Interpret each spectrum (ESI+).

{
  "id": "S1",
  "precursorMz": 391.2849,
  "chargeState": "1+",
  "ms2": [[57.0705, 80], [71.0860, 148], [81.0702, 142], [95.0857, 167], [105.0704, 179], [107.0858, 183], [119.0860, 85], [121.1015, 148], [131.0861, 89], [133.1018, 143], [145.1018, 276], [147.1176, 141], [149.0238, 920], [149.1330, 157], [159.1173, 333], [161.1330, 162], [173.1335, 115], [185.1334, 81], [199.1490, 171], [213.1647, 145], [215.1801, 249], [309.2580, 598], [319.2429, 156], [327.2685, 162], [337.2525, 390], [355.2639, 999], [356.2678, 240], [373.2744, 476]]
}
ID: [M+H]+ of C24H38O4; probably 12-Ketolithocholic acid, CC(CCC(=O)O)C1CCC2C3CCC4CC(O)CCC4(C)C3CC(=O)C12C or a near isomer. Likely class: Steroids and steroid derivatives. RT 2.6 min.
Possible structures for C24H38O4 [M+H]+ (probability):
- 14% 12-Ketolithocholic acid, CC(CCC(=O)O)C1CCC2C3CCC4CC(O)CCC4(C)C3CC(=O)C12C
- 12% 3beta-Hydroxy-11-oxo-5beta-cholan-24-oic Acid, CC(CCC(=O)O)C1CCC2C3CCC4CC(O)CCC4(C)C3C(=O)CC12C
- 6% 3alpha,7beta-Dihydroxy-5beta-chol-22-en-24-oic Acid, CC(C=CC(=O)O)C1CCC2C3C(O)CC4CC(O)CCC4(C)C3CCC12C
- 5% 7beta-Hydroxy-12-oxo-5beta-cholan-24-oic Acid, CC(CCC(=O)O)C1CCC2C3C(O)CC4CCCCC4(C)C3CC(=O)C12C
- 63% not listed
Peak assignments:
- m/z 373.2744 C24H37O3+ (loss of H2O)
- m/z 355.2639 C24H35O2+ (loss of 2 H2O)
- m/z 337.2525 C24H33O+ (loss of 3 H2O)
- m/z 327.2685 C23H35O+ (loss of CH2O2 + H2O)
- m/z 319.2429 C24H31+ (loss of H8O4)
- m/z 309.2580 C23H33+ (loss of CH6O4)
- m/z 215.1801 C16H23+
- m/z 213.1647 C16H21+
- m/z 199.1490 C15H19+
- m/z 185.1334 C14H17+
- m/z 173.1335 C13H17+
- m/z 161.1330 C12H17+
- m/z 159.1173 C12H15+
- m/z 149.1330 C11H17+
- m/z 149.0238 C8H5O3+
- m/z 147.1176 C11H15+
- m/z 145.1018 C11H13+
- m/z 133.1018 C10H13+
- m/z 131.0861 C10H11+
- m/z 121.1015 C9H13+
- m/z 119.0860 C9H11+
- m/z 107.0858 C8H11+
- m/z 105.0704 C8H9+
- m/z 95.0857 C7H11+
- m/z 81.0702 C6H9+
- m/z 71.0860 C5H11+
- m/z 57.0705 C4H9+

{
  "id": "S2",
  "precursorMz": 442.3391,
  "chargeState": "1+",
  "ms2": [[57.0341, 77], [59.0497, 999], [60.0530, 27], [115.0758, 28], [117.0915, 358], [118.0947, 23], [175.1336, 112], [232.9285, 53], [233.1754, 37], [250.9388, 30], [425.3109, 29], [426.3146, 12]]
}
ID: Likely PPG (7), CC(O)COC(C)COC(C)COC(C)COC(C)COC(C)COC(C)CO (C21H44O8, [M+NH4]+). Likely class: Organooxygen compounds. RT 3.5 min.
Possible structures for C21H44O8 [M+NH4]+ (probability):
- 85% PPG (7), CC(O)COC(C)COC(C)COC(C)COC(C)COC(C)COC(C)CO
- 3% CC(O)COCC(C)OCC(C)OCC(C)OCC(C)OCC(C)OCC(C)O
- 12% not listed
Peak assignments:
- m/z 175.1336 C9H19O3+
- m/z 117.0915 C6H13O2+
- m/z 59.0497 C3H7O+
- m/z 57.0341 C3H5O+

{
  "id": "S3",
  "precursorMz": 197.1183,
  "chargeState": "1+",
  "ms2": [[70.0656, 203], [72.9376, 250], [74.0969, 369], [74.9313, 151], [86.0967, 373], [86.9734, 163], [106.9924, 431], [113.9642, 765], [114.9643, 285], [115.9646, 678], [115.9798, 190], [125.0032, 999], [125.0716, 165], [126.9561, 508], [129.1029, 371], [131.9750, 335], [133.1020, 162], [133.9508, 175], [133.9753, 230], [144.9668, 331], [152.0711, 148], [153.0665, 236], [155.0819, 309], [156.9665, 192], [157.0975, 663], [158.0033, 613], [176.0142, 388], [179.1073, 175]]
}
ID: Precursor loses H2O to 179.1073, CH2O2 + H2O to 133.1020. Small ions: 157.0975 C7H13N2O2+, 153.0665 C7H9N2O2+, 152.0711 C8H10NO2+, 133.1020 C10H13+, 129.1029 C6H13N2O+, 125.0716 C6H9N2O+, 86.0967 C5H12N+, 74.0969 C4H12N+. No confident formula. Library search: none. RT 2.8 min.

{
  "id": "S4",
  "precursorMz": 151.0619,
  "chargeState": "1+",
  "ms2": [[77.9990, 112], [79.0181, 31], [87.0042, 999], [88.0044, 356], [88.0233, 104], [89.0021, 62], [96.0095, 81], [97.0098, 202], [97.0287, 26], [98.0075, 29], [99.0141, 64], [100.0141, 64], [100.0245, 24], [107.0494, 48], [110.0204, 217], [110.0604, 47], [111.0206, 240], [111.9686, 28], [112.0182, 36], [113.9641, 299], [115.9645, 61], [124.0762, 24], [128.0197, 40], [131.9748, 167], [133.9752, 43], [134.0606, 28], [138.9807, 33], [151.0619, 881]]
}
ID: Ion formula probably C5H12NO2S+. The selected precursor is its M+1 isotope peak. RT 3.2 min.

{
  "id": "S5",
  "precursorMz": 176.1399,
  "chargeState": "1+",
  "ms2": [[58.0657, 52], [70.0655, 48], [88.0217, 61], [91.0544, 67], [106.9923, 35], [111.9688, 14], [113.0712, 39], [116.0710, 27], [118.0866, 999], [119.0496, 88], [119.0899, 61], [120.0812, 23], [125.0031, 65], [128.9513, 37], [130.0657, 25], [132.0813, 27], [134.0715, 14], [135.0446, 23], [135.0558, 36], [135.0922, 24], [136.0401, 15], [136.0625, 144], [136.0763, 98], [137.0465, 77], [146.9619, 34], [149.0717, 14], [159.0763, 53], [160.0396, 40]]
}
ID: Small ions: 118.0866 C5H12NO2+, 58.0657 C3H8N+. Ranked ion formulas (unconfirmed): C7H18N3O2+, score 0.09. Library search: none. RT 3.3 min.

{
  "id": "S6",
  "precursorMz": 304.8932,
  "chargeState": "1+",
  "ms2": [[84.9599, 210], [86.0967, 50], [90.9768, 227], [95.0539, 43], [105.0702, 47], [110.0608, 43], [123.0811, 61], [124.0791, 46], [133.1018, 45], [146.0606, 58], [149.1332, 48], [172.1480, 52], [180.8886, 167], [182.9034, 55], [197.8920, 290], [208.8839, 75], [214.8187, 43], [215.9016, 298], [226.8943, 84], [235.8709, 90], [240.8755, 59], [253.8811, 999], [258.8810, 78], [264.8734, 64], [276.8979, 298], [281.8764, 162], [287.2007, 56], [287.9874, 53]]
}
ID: Likely inorganic or metal-containing ion. RT 2.5 min.

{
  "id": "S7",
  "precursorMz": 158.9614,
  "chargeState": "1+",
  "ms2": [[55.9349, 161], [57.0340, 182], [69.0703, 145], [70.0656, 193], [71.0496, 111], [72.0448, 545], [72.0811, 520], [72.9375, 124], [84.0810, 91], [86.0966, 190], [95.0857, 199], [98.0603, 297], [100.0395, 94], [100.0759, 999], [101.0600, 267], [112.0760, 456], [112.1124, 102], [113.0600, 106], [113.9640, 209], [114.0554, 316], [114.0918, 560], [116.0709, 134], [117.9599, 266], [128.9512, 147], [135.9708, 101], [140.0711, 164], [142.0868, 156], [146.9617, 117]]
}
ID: Precursor loses CH2O to 128.9512. No confident formula. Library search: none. RT 3.3 min.

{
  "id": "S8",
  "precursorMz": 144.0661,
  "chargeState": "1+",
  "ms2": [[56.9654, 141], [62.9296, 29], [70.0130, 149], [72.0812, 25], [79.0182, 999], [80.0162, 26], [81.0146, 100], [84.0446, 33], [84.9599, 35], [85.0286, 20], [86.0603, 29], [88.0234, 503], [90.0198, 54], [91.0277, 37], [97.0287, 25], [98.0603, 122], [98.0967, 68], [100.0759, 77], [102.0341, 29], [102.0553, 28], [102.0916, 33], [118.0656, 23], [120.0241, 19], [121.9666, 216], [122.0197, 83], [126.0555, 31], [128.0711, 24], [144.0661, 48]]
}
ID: Ion formula probably C6H10NO3+. May be an in-source fragment. RT 2.5 min.
Peak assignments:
- m/z 144.0661 C6H10NO3+ (precursor)
- m/z 100.0759 C5H10NO+ (loss of CO2)
- m/z 98.0603 C5H8NO+ (loss of CH2O2)
- m/z 90.0198 C2H4NO3+ (loss of C4H6)
- m/z 79.0182 C5H3O+ (loss of CH7NO2)

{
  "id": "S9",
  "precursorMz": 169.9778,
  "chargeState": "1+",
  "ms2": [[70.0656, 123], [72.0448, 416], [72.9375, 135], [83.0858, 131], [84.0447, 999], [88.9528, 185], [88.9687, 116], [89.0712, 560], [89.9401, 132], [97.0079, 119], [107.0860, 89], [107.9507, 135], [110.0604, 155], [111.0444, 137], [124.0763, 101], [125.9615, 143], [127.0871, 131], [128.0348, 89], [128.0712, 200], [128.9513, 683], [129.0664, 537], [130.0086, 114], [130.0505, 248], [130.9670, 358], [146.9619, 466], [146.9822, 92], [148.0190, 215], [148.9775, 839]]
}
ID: Probably not a sample metabolite as such: iron adduct ion, FeC4H6N2O2+. RT 2.7 min.

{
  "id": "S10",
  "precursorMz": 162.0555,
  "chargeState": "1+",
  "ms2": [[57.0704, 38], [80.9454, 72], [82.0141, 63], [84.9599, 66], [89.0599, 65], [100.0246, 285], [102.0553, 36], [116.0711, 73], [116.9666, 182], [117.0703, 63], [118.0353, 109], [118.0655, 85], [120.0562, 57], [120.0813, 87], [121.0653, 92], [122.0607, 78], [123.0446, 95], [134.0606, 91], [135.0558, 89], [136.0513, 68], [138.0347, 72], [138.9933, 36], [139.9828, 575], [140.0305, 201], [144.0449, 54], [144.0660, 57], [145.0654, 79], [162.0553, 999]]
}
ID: C9H8NO2+; most likely C9H7NO2 as [M+H]+. No structure assigned. RT 3.4 min.

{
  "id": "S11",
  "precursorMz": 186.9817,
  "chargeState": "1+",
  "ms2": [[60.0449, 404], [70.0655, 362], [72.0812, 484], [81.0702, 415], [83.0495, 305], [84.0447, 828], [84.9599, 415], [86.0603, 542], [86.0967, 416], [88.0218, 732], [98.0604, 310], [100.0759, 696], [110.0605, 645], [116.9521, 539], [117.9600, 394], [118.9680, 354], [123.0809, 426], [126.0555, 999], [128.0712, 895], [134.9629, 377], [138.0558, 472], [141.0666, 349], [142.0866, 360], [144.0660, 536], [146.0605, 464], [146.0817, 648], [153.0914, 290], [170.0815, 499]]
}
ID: No confident formula. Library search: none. RT 3.1 min.

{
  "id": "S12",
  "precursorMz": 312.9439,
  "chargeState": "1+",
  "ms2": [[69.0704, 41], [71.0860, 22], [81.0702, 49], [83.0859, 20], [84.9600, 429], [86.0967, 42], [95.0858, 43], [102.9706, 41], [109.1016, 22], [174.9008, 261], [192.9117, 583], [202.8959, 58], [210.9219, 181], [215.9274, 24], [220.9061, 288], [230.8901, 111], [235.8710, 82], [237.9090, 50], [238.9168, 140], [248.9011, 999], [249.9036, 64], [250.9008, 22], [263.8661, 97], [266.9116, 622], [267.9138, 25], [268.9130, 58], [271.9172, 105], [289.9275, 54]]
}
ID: Likely inorganic or metal-containing ion. RT 2.4 min.

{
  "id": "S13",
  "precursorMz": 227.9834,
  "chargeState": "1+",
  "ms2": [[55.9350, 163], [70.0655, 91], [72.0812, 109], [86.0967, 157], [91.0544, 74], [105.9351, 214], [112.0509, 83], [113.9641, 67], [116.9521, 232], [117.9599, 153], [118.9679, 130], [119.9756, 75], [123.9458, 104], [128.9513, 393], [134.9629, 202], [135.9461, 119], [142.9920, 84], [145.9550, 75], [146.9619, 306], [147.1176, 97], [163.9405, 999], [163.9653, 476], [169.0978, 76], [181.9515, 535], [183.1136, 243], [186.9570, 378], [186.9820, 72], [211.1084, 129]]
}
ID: Likely inorganic or metal-containing ion. RT 2.7 min.

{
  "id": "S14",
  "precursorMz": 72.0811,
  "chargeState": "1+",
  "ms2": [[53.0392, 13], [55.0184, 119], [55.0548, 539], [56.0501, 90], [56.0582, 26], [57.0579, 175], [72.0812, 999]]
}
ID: C4H10N+; most likely C4H9N as [M+H]+. No structure assigned. RT 3.3 min.
Peak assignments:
- m/z 72.0812 C4H10N+ (precursor)
- m/z 56.0501 C3H6N+ (loss of CH4)
- m/z 55.0548 C4H7+ (loss of NH3)

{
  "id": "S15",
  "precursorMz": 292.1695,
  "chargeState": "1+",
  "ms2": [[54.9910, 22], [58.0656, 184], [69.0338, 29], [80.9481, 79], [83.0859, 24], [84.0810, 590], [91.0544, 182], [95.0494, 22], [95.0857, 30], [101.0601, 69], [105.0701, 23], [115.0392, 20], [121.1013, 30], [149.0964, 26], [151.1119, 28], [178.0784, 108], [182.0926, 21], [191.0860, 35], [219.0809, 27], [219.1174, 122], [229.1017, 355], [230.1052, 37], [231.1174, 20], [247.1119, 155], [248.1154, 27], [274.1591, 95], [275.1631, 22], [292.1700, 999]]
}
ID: C20H22NO+; most likely C20H21NO as [M+H]+. No structure assigned. Likely class: Dibenzocycloheptenes. RT 3.1 min.
Possible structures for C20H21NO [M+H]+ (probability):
- 24% CN(C)CCC=C1c2ccccc2C2OC2c2ccccc21
- 14% CN(C)CCC=C1c2ccccc2CC(=O)c2ccccc21 (in silico)
- 62% not listed
Peak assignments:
- m/z 292.1700 C20H22NO+ (precursor)
- m/z 274.1591 C20H20N+ (loss of H2O)
- m/z 247.1119 C18H15O+ (loss of C2H7N)
- m/z 229.1017 C18H13+ (loss of C2H9NO)
- m/z 219.1174 C17H15+ (loss of C3H7NO)
- m/z 219.0809 C16H11O+ (loss of C4H11N)
- m/z 191.0860 C15H11+
- m/z 178.0784 C14H10+•
- m/z 151.1119 C10H15O+
- m/z 149.0964 C10H13O+
- m/z 121.1013 C9H13+
- m/z 95.0857 C7H11+
- m/z 91.0544 C7H7+
- m/z 84.0810 C5H10N+
- m/z 83.0859 C6H11+
- m/z 69.0338 C4H5O+
- m/z 58.0656 C3H8N+

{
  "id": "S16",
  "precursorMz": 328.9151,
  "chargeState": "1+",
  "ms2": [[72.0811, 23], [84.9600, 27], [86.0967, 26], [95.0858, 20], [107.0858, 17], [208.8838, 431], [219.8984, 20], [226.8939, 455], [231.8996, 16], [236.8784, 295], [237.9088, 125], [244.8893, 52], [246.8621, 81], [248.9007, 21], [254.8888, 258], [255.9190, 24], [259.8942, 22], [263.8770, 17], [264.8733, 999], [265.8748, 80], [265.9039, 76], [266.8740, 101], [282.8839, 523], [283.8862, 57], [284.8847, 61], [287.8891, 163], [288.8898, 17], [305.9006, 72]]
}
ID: Likely inorganic or metal-containing ion. RT 3.1 min.

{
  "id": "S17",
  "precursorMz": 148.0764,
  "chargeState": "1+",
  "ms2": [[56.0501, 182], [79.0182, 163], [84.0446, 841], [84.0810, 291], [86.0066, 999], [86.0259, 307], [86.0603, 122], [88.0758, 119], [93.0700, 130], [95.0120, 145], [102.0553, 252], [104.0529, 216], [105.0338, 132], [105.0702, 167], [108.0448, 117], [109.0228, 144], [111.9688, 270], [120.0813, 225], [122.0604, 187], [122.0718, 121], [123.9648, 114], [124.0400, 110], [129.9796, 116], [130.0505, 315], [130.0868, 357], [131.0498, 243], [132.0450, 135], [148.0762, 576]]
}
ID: Ion formula probably C9H10NO+. RT 2.8 min.

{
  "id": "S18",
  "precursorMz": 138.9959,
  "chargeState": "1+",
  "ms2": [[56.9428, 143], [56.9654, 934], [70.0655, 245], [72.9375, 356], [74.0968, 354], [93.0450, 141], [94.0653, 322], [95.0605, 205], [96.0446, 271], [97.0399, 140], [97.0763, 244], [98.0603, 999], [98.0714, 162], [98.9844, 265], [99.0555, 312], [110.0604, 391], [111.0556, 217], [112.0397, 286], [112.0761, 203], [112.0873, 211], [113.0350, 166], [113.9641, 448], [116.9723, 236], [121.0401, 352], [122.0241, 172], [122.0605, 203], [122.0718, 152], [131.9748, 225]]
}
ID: No confident formula. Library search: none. RT 3.4 min.

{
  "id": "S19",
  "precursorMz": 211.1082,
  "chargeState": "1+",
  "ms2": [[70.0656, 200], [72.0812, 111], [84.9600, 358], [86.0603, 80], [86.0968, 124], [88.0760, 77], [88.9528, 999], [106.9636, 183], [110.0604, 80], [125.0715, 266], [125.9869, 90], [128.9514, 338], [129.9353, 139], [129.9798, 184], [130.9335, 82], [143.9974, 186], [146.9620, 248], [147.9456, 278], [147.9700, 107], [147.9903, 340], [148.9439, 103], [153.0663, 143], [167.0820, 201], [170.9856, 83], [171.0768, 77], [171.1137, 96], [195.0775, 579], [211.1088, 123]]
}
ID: Ion formula probably C10H15N2O3+. This spectrum alone may not be enough to confirm it. Some main peaks are unassigned, so the spectrum may be mixed. RT 2.8 min.

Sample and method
Mass spectrometer: Q Exactive
Method: blank injection
Run type: blank
Project: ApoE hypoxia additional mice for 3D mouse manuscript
